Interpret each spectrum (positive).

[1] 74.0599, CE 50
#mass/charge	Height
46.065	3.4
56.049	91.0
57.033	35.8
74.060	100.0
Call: Likely formula C3H7NO ([M+H]+, ion C3H8NO+). Estimated probability 0.89. RT 14.3 min.
Chance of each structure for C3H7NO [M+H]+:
  0.39 Aminoacetone, CC(=O)CN
  0.09 Propanamide, CCC(N)=O
  0.03 2-aminoprop-2-en-1-ol, C=C(N)CO
  0.49 other
Fragment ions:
  56.049: C3H6N+ loss of H2O
  57.033: C3H5O+ loss of NH3
  74.060: C3H8NO+ precursor

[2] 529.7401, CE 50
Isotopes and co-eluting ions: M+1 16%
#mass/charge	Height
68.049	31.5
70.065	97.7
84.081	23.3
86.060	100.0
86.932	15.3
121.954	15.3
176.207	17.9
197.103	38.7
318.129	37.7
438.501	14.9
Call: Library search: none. No formula scored well. By mass alone: 86.060 C4H8NO+, 84.081 C5H10N+, 70.065 C4H8N+, 68.049 C4H6N+. RT 14.3 min.

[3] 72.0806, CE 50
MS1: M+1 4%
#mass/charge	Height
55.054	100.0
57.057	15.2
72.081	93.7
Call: Composition C4H10N+; not identified further. May be an in-source fragment. Estimated probability 1.00. RT 14.3 min.
Fragment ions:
  55.054: C4H7+ loss of NH3
  72.081: C4H10N+ precursor

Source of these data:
Acquired on: Thermo Orbitrap Exploris 240
Run type: pooled QC
This injection: material: Bacterial cells
Dataset: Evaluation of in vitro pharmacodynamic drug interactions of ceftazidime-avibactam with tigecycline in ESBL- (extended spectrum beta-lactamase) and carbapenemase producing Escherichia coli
